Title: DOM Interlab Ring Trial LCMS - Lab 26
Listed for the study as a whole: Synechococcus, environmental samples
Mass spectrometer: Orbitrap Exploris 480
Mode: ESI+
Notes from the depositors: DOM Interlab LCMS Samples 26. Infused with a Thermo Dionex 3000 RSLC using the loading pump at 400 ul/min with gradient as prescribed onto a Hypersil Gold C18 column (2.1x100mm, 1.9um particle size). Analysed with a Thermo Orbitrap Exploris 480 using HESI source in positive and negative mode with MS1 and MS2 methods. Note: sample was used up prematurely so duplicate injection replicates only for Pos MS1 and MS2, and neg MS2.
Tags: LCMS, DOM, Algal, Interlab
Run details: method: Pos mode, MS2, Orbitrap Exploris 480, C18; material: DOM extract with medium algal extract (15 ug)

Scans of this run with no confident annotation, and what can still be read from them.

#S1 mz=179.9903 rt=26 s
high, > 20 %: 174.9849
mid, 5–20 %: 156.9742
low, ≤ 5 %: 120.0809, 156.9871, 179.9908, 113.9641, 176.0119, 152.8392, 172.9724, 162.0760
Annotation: Reads as inorganic or metal-containing ion. A better scan would help confirm this.

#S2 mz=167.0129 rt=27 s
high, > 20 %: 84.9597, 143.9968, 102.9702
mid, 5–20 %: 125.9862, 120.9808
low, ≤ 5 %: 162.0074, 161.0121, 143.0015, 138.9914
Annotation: Reads as inorganic or metal-containing ion.

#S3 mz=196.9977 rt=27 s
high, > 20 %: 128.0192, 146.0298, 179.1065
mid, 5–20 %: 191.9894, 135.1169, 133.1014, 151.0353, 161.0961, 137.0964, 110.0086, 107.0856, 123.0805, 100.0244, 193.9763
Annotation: No confident match or formula.

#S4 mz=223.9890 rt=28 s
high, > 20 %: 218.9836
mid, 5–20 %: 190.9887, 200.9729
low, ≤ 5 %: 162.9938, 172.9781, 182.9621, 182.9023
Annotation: Reads as metal adduct ion.

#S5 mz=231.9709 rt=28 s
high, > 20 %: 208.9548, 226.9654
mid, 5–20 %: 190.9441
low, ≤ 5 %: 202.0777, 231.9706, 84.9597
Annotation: Reads as inorganic or metal-containing ion.

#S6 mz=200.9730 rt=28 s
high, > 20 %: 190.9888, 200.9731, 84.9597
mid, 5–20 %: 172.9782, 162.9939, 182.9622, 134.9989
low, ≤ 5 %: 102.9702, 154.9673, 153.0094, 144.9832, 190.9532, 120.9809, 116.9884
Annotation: Likely calcium adduct ion: CaC8H3NO3+.

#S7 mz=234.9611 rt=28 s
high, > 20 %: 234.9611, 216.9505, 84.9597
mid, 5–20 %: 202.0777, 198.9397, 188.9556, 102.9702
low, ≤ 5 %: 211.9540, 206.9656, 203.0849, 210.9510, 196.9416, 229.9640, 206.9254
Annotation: Reads as inorganic or metal-containing ion.

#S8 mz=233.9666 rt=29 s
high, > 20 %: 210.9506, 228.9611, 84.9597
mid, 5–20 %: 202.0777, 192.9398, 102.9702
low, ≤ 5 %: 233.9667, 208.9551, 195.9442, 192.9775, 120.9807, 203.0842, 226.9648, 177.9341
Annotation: Reads as inorganic or metal-containing ion.

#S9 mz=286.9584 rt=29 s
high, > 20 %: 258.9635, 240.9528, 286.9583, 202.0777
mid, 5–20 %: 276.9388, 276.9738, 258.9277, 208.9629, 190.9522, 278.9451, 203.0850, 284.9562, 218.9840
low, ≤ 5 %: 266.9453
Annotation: Reads as inorganic or metal-containing ion.

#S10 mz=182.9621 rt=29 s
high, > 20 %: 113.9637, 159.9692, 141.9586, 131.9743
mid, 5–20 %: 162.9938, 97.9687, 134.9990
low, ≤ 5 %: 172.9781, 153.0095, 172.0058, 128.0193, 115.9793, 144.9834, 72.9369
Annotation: Reads as inorganic or metal-containing ion. A better scan would help confirm this.

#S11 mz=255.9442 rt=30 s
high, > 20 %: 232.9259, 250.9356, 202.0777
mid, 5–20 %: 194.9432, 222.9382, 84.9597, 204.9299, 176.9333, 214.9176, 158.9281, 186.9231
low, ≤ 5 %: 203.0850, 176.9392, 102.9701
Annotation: Reads as inorganic or metal-containing ion.

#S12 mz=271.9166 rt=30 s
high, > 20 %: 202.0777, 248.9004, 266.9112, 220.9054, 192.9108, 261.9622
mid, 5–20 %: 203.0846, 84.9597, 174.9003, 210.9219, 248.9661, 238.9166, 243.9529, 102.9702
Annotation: Reads as inorganic or metal-containing ion.

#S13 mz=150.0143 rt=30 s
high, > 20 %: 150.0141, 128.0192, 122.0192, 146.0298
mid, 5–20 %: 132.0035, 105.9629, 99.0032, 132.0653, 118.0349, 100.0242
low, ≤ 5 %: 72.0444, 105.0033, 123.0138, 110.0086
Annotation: Neutral losses: H2O to 132.0035, CO to 122.0192.

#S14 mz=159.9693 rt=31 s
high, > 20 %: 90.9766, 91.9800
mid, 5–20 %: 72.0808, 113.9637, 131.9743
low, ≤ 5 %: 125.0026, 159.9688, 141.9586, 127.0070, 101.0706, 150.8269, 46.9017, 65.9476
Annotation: Reads as inorganic or metal-containing ion.

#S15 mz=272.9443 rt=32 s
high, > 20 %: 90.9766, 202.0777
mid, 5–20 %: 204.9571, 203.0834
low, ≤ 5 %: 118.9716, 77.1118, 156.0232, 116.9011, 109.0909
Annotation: Reads as inorganic or metal-containing ion.
